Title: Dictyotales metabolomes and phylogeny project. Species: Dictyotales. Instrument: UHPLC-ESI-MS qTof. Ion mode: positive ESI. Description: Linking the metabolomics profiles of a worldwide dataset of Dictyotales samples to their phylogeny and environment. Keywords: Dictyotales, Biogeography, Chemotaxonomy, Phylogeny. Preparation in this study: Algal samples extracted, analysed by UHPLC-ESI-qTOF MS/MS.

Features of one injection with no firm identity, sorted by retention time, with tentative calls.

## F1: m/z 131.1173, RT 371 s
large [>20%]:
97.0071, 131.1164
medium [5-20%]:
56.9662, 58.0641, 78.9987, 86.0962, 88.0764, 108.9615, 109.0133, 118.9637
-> Tentative composition C6H15N2O+. Some main peaks are unassigned, so the spectrum may be mixed.

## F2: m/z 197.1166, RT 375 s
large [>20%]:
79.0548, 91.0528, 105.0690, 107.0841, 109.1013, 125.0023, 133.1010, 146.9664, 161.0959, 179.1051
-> The ion is C11H17O3+.

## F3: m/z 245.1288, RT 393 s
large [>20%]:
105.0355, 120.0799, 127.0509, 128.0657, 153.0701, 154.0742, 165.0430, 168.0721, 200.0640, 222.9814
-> Tentatively cyclo(L-Phe-D-Pro), O=C1NC(Cc2ccccc2)C(=O)N2CCCC12 or a related isomer (C14H16N2O2, [M+H]+). Some main peaks are unassigned, so the spectrum may be mixed.

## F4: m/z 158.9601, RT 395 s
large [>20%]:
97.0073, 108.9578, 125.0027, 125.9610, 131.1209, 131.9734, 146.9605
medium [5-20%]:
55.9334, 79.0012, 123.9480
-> Likely inorganic or metal-containing ion.

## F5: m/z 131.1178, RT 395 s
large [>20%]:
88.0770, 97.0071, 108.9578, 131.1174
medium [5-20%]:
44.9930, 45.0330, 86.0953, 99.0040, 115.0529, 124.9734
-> Tentative composition C6H15N2O+. Some main peaks are unassigned, so the spectrum may be mixed.

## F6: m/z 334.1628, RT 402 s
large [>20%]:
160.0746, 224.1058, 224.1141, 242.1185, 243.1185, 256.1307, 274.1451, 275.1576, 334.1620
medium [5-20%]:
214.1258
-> Unknown.

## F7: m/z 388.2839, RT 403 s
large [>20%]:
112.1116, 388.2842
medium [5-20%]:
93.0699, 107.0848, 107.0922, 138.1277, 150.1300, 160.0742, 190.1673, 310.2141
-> Tentative composition C24H38NO3+.

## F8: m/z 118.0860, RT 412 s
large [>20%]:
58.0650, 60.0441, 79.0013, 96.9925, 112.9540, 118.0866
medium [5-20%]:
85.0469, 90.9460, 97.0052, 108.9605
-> The ion is C5H12NO2+. Some main peaks are unassigned, so the spectrum may be mixed.

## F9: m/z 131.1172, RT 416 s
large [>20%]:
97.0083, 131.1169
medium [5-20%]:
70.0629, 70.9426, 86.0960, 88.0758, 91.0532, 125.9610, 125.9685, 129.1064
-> Tentative composition C6H15N2O+. Some main peaks are unassigned, so the spectrum may be mixed.

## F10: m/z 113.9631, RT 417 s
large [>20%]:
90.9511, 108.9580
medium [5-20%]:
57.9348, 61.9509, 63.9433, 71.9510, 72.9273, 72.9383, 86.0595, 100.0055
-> Likely inorganic or metal-containing ion.

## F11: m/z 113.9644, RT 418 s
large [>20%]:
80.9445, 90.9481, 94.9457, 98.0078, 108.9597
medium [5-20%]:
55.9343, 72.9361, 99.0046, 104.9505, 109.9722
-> Likely inorganic or metal-containing ion.

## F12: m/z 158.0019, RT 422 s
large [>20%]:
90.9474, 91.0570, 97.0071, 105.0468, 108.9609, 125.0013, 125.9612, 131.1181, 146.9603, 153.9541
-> No annotation.

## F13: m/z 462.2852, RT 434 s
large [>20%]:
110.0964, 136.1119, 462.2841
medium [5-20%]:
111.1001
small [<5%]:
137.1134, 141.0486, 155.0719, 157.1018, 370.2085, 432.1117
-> By mass alone: 136.1119 C9H14N+, 110.0964 C7H12N+.

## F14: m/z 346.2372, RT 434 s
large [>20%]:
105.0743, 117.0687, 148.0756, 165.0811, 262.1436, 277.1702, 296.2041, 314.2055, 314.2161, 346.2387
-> The ion is C21H32NO3+. Some main peaks are unassigned, so the spectrum may be mixed.

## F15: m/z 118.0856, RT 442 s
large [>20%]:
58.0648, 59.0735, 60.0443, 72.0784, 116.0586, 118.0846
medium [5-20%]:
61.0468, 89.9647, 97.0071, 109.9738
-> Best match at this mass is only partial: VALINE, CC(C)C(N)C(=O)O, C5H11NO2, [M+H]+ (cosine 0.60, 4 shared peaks). Formula candidates: C5H12NO2+ (31% of fragment height). Mass differences fit C2H4O2 to 58.0648. By mass alone: 60.0443 C2H6NO+, 58.0648 C3H8N+.

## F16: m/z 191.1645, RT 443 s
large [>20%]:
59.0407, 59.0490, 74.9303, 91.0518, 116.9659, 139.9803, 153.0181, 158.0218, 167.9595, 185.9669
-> Tentative composition C10H23O3+. A better scan would help confirm this. Some main peaks are unassigned, so the spectrum may be mixed.

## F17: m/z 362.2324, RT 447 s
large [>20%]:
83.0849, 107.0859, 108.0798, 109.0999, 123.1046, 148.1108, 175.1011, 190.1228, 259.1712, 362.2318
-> Tentative composition C21H32NO4+.

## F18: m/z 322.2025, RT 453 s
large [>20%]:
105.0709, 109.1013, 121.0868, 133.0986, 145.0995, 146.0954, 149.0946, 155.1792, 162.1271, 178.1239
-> The ion is C18H28NO4+. A better scan would help confirm this.

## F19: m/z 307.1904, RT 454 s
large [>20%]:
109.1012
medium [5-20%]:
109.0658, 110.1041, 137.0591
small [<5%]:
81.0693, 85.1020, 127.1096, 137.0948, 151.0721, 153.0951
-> Tentative composition C18H27O4+. A better scan would help confirm this.
Assigned peaks: m/z 137.0591 C8H9O2+ | m/z 109.1012 C8H13+ | m/z 109.0658 C7H9O+

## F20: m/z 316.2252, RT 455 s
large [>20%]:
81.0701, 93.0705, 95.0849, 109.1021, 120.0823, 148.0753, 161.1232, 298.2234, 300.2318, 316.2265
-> Tentative composition C20H30NO2+. A better scan would help confirm this.

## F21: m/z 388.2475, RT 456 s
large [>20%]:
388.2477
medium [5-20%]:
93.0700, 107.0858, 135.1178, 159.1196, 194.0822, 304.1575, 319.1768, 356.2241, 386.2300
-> Tentative composition C23H34NO4+.

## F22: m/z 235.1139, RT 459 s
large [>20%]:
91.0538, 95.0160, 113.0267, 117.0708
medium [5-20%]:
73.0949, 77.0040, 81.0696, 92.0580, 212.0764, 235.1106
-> By mass alone: 91.0538 C7H7+, 81.0696 C6H9+. Possible markers: 91.0538 (benzyl or tropylium).

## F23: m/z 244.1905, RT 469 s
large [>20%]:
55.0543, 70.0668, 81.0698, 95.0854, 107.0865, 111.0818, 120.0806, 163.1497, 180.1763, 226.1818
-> Likely formula C13H25NO3 ([M+H]+, ion C13H26NO3+).

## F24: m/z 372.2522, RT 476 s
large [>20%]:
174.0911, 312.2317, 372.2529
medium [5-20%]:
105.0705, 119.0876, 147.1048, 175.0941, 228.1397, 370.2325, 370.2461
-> Tentative composition C23H34NO3+.
Assigned peaks: m/z 312.2317 C21H30NO+ (C2H4O2 lost) | m/z 174.0911 C11H12NO+ | m/z 147.1048 C10H13N+• | m/z 105.0705 C8H9+
Possible structures for C23H33NO3 [M+H]+ (probability): 0.20 CC(=O)OC1CCC2(C)C(=CCC3C2CCC2(C)C(C(C)=NO)=CCC32)C1 | 0.06 CC(=O)OC1CCC2(C)C(=CCC3C2CCC2(C)C3CC3ON=C(C)C32)C1 | 0.05 CC(=O)OC1CC2(C)C(CCC3C4CCC(=CC#N)C4(C)CCC32)CC1O | 0.69 not listed

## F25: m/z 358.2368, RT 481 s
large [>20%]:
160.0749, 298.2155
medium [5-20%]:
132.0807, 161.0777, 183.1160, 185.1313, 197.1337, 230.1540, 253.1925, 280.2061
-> Likely formula C22H31NO3 ([M+H]+, ion C22H32NO3+).
Assigned peaks: m/z 298.2155 C20H28NO+ (C2H4O2 lost) | m/z 280.2061 C20H26N+ (C2H6O3 lost) | m/z 230.1540 C15H20NO+ | m/z 183.1160 C14H15+ | m/z 160.0749 C10H10NO+ | m/z 132.0807 C9H10N+

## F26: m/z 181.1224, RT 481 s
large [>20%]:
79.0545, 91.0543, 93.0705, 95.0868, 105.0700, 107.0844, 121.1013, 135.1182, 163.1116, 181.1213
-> The ion is C11H17O2+.

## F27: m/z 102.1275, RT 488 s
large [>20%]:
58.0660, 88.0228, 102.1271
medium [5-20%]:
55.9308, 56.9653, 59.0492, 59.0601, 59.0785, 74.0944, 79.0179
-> The ion is C6H16N+. A better scan would help confirm this.

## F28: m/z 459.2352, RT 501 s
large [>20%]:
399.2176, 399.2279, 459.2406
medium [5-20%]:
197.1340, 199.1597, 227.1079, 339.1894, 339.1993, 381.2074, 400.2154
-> Unassigned.

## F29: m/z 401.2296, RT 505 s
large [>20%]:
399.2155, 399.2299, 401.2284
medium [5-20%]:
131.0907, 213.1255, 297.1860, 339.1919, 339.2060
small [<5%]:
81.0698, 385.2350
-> Tentative composition C22H34NaO5+.

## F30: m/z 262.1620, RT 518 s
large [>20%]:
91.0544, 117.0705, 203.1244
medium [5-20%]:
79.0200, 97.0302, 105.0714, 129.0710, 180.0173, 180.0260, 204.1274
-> By mass alone: 117.0705 C9H9+, 91.0544 C7H7+. Possible markers: 91.0544 (benzyl or tropylium).

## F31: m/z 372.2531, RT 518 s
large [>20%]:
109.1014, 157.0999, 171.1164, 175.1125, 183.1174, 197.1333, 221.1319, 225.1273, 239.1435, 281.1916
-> Tentative composition C23H34NO3+.
Assigned peaks: m/z 239.1435 C17H19O+ | m/z 225.1273 C16H17O+ | m/z 197.1333 C15H17+ | m/z 183.1174 C14H15+ | m/z 175.1125 C12H15O+ | m/z 171.1164 C13H15+ | m/z 109.1014 C8H13+

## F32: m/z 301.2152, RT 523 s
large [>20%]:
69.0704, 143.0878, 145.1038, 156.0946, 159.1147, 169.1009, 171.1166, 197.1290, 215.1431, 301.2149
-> The ion is C20H29O2+.

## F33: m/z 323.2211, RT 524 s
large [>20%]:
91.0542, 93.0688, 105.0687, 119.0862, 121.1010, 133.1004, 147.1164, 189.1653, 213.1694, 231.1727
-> The ion is C19H31O4+. A better scan would help confirm this.

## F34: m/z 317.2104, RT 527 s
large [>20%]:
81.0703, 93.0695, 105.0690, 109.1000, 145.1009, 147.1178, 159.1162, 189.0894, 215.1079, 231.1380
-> The ion is C20H29O3+.
Assigned peaks: m/z 231.1380 C15H19O2+ (C5H10O lost) | m/z 215.1079 C14H15O2+ | m/z 159.1162 C12H15+ | m/z 147.1178 C11H15+ | m/z 145.1009 C11H13+ | m/z 105.0690 C8H9+ | m/z 93.0695 C7H9+ | m/z 81.0703 C6H9+
